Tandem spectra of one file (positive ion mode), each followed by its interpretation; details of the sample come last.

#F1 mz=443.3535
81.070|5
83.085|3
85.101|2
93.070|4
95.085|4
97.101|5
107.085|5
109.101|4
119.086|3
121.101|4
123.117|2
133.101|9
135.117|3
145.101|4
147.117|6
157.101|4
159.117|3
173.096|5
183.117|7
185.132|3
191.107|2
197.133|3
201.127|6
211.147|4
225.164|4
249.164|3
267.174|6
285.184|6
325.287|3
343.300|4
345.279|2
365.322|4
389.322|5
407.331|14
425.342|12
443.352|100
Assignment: Best ion formula, uncertain: C29H47O3+. A better scan would help confirm this. Elutes at 7.1 min.
Peaks: 443.352 C29H47O3+ (precursor); 425.342 C29H45O2+ (loss of H2O); 407.331 C29H43O+ (loss of 2 H2O); 345.279 C23H37O2+ (loss of C6H10O); 343.300 C24H39O+ (loss of C5H8O2); 285.184 C19H25O2+ (loss of C10H22O); 225.164 C17H21+; 211.147 C16H19+; 201.127 C14H17O+; 197.133 C15H17+; 191.107 C12H15O2+; 185.132 C14H17+; 183.117 C14H15+; 173.096 C12H13O+; 159.117 C12H15+; 157.101 C12H13+; 147.117 C11H15+; 145.101 C11H13+; 135.117 C10H15+; 133.101 C10H13+; 123.117 C9H15+; 119.086 C9H11+; 109.101 C8H13+; 107.085 C8H11+; 97.101 C7H13+; 95.085 C7H11+; 93.070 C7H9+; 85.101 C6H13+; 83.085 C6H11+; 81.070 C6H9+

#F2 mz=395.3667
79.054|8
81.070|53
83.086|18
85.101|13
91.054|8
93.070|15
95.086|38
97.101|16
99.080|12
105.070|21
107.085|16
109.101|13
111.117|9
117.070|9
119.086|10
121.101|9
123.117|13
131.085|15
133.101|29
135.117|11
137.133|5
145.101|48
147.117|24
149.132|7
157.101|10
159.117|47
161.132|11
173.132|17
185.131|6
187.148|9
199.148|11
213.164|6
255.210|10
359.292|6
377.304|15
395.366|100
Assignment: Ion C29H47+, likely [M+H-2H2O]+ of C29H50O2; structure open. Likely class: Steroids and steroid derivatives. Elutes at 7.1 min.
Peaks: 395.366 C29H47+ (precursor); 255.210 C19H27+ (loss of C10H20); 213.164 C16H21+ (loss of C13H26); 199.148 C15H19+ (loss of C14H28); 187.148 C14H19+; 173.132 C13H17+; 161.132 C12H17+; 159.117 C12H15+; 157.101 C12H13+; 149.132 C11H17+; 147.117 C11H15+; 145.101 C11H13+; 137.133 C10H17+; 135.117 C10H15+; 133.101 C10H13+; 131.085 C10H11+; 123.117 C9H15+; 119.086 C9H11+; 117.070 C9H9+; 111.117 C8H15+; 109.101 C8H13+; 107.085 C8H11+; 105.070 C8H9+; 97.101 C7H13+; 95.086 C7H11+; 93.070 C7H9+; 91.054 C7H7+; 85.101 C6H13+; 83.086 C6H11+; 81.070 C6H9+; 79.054 C6H7+

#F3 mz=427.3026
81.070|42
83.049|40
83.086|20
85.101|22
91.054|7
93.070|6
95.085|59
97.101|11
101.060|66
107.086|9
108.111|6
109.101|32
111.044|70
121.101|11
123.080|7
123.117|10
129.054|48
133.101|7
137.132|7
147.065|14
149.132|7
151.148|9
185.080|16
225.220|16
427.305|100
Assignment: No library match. Candidate ion formulas, none certain: C22H44NaO6+ (score 0.11, explains 96%). Small ions: 151.148 C11H19+, 149.132 C11H17+, 137.132 C10H17+, 133.101 C10H13+, 129.054 C6H9O3+, 123.117 C9H15+, 111.044 C6H7O2+, 109.101 C8H13+, 107.086 C8H11+, 101.060 C5H9O2+, 97.101 C7H13+, 95.085 C7H11+, 93.070 C7H9+, 91.054 C7H7+, 85.101 C6H13+, 83.086 C6H11+, 83.049 C5H7O+, 81.070 C6H9+. Elutes at 7.1 min.

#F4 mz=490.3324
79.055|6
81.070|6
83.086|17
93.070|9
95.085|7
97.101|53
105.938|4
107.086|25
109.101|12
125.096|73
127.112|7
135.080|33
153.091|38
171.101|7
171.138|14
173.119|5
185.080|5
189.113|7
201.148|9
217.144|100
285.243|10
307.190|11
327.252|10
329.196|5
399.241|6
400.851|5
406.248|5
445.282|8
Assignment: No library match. Formula: undetermined. Small ions: 171.138 C10H19O2+, 171.101 C9H15O3+, 127.112 C8H15O+, 109.101 C8H13+, 107.086 C8H11+, 97.101 C7H13+, 95.085 C7H11+, 93.070 C7H9+, 83.086 C6H11+, 81.070 C6H9+, 79.055 C6H7+. Elutes at 7.1 min.

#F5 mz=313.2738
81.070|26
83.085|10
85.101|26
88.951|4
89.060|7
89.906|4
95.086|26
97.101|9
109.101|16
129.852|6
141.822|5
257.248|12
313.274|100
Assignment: Probably MG 16:0, C19H38O4, as [M+H-H2O]+. Elutes at 7.1 min.
Peaks: 313.274 C19H37O3+ (precursor); 257.248 C16H33O2+ (loss of C3H4O); 109.101 C8H13+; 97.101 C7H13+; 95.086 C7H11+; 85.101 C6H13+; 83.085 C6H11+; 81.070 C6H9+

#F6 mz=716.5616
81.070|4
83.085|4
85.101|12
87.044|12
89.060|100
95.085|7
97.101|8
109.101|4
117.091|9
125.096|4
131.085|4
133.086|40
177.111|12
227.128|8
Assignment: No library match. Formula: undetermined. Small ions: 133.086 C6H13O3+, 117.091 C6H13O2+, 97.101 C7H13+, 95.085 C7H11+, 89.060 C4H9O2+, 87.044 C4H7O2+, 85.101 C6H13+. Elutes at 7.2 min.

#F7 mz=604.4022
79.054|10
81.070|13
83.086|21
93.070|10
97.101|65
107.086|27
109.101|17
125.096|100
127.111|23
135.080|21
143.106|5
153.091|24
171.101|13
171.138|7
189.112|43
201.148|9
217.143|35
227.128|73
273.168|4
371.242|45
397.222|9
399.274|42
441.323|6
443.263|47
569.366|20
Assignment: Ion C31H58NO10+, likely [M+NH4]+ of C31H54O10; structure open. Elutes at 7.2 min.
Peaks: 569.366 C31H53O9+ (loss of H2O + NH3); 443.263 C23H39O8+ (loss of C8H19NO2); 399.274 C22H39O6+; 371.242 C20H35O6+; 273.168 C14H25O5+; 227.128 C12H19O4+; 217.143 C11H21O4+; 201.148 C11H21O3+; 189.112 C9H17O4+; 171.138 C10H19O2+; 171.101 C9H15O3+; 153.091 C9H13O2+; 143.106 C8H15O2+; 127.111 C8H15O+; 109.101 C8H13+; 107.086 C8H11+; 97.101 C7H13+; 93.070 C7H9+; 83.086 C6H11+; 81.070 C6H9+; 79.054 C6H7+

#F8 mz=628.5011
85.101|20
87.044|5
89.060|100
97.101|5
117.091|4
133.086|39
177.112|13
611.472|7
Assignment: [M+NH4]+ of C32H66O10; a weak lead is CCCCCCCCCCCCCCOCCOCCOCCOCCOCCOCCOCCOCCOCCO or something close to it. Likely class: Organooxygen compounds. Elutes at 7.2 min.
Peaks: 611.472 C32H67O10+ (loss of NH3); 177.112 C8H17O4+; 133.086 C6H13O3+; 117.091 C6H13O2+; 97.101 C7H13+; 89.060 C4H9O2+; 87.044 C4H7O2+; 85.101 C6H13+

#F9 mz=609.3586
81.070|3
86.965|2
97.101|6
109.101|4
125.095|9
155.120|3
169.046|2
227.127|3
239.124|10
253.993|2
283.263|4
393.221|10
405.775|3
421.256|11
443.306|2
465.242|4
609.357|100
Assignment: Best ion formula, uncertain: C31H54NaO10+. Another ion of the same compound would help confirm this. Elutes at 7.2 min.
Peaks: 609.357 C31H54NaO10+ (precursor); 421.256 C22H38NaO6+ (loss of C9H16O4); 283.263 C18H35O2+; 227.127 C12H19O4+; 169.046 C6H10NaO4+; 109.101 C8H13+; 97.101 C7H13+; 81.070 C6H9+

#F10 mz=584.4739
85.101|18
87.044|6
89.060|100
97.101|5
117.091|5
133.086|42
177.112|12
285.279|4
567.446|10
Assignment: [M+NH4]+ of C30H62O9; a weak lead is CCCCCCCCCCCCCCOCCOCCOCCOCCOCCOCCOCCOCCO or something close to it. Likely class: Organooxygen compounds. Elutes at 7.2 min.
Chance of each structure for C30H62O9 [M+NH4]+: CCCCCCCCCCCCCCOCCOCCOCCOCCOCCOCCOCCOCCO: 65%; none of these: 35%
Peaks: 567.446 C30H63O9+ (loss of NH3); 285.279 C18H37O2+; 177.112 C8H17O4+; 133.086 C6H13O3+; 117.091 C6H13O2+; 97.101 C7H13+; 89.060 C4H9O2+; 87.044 C4H7O2+; 85.101 C6H13+

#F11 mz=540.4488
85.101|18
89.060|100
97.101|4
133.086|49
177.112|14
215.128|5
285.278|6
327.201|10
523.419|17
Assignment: [M+NH4]+ of C28H58O8; a weak lead is CCCCCCCCCCCCCCOCCOCCOCCOCCOCCOCCOCCO or something close to it. Likely class: Organooxygen compounds. Elutes at 7.2 min.
Chance of each structure for C28H58O8 [M+NH4]+: CCCCCCCCCCCCCCOCCOCCOCCOCCOCCOCCOCCO: 52%; none of these: 48%
Peaks: 523.419 C28H59O8+ (loss of NH3); 327.201 C14H31O8+; 285.278 C18H37O2+; 215.128 C11H19O4+; 97.101 C7H13+; 85.101 C6H13+

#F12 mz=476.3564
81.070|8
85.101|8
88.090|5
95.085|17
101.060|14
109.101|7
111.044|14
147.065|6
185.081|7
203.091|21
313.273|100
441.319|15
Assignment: Best ion formula, uncertain: C25H50NO7+. Elutes at 7.2 min.
Peaks: 313.273 C19H37O3+ (loss of C6H13NO4); 203.091 C9H15O5+; 185.081 C9H13O4+; 147.065 C6H11O4+; 111.044 C6H7O2+; 109.101 C8H13+; 101.060 C5H9O2+; 95.085 C7H11+; 85.101 C6H13+; 81.070 C6H9+

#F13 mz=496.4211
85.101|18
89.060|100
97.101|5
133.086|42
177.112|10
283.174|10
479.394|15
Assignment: [M+NH4]+ of C26H54O7; a weak lead is 3,6,9,12,15,18-Hexaoxadotriacontan-1-ol, CCCCCCCCCCCCCCOCCOCCOCCOCCOCCOCCO or something close to it. Likely class: Organooxygen compounds. Elutes at 7.3 min.
Chance of each structure for C26H54O7 [M+NH4]+: 3,6,9,12,15,18-Hexaoxadotriacontan-1-ol, CCCCCCCCCCCCCCOCCOCCOCCOCCOCCOCCO: 59%; none of these: 41%
Peaks: 479.394 C26H55O7+ (loss of NH3); 283.174 C12H27O7+; 97.101 C7H13+; 85.101 C6H13+

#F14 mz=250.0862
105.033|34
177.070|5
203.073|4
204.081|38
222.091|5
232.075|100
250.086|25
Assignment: Tentatively 2-Cyano-3,3-diphenylacrylic acid, N#CC(C(=O)O)=C(c1ccccc1)c1ccccc1 (C16H11NO2, [M+H]+). Elutes at 7.3 min.
Chance of each structure for C16H11NO2 [M+H]+: 2-Cyano-3,3-diphenylacrylic acid, N#CC(C(=O)O)=C(c1ccccc1)c1ccccc1: 68%; none of these: 32%
Peaks: 250.086 C16H12NO2+ (precursor); 232.075 C16H10NO+ (loss of H2O); 222.091 C15H12NO+ (loss of CO); 204.081 C15H10N+ (loss of CH2O2); 177.070 C14H9+ (loss of C2H3NO2); 105.033 C7H5O+ (loss of C9H7NO)

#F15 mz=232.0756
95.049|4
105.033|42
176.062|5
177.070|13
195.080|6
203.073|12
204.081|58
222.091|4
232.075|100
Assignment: [M+H-H2O]+ of C16H11NO2, probably 2-Cyano-3,3-diphenylacrylic acid, N#CC(C(=O)O)=C(c1ccccc1)c1ccccc1. Likely class: Benzene and substituted derivatives. Elutes at 7.3 min.
Chance of each structure for C16H11NO2 [M+H-H2O]+: 2-Cyano-3,3-diphenylacrylic acid, N#CC(C(=O)O)=C(c1ccccc1)c1ccccc1: 80%; none of these: 20%
Peaks: 232.075 C16H10NO+ (precursor); 204.081 C15H10N+ (loss of CO); 203.073 C15H9N+•; 177.070 C14H9+ (loss of C2HNO); 105.033 C7H5O+ (loss of C9H5N)

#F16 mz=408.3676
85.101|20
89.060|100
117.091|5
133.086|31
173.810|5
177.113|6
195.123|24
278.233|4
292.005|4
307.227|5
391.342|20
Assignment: [M+NH4]+ of C22H46O5; a weak lead is 2-[2-[2-(2-tetradecoxyethoxy)ethoxy]ethoxy]ethanol, CCCCCCCCCCCCCCOCCOCCOCCOCCO or something close to it. Likely class: Organooxygen compounds. Elutes at 7.3 min.
Chance of each structure for C22H46O5 [M+NH4]+: 2-[2-[2-(2-tetradecoxyethoxy)ethoxy]ethoxy]ethanol, CCCCCCCCCCCCCCOCCOCCOCCOCCO: 61%; none of these: 39%
Peaks: 391.342 C22H47O5+ (loss of NH3); 278.233 C14H32NO4+ (loss of C8H18O); 195.123 C8H19O5+; 117.091 C6H13O2+; 85.101 C6H13+

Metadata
Study organism: Homo sapiens
Mass spectrometer: Q Exactive
Material: surface swab
Extract: ethanol
Setting: house
Study: Homechem LCMS data
MassIVE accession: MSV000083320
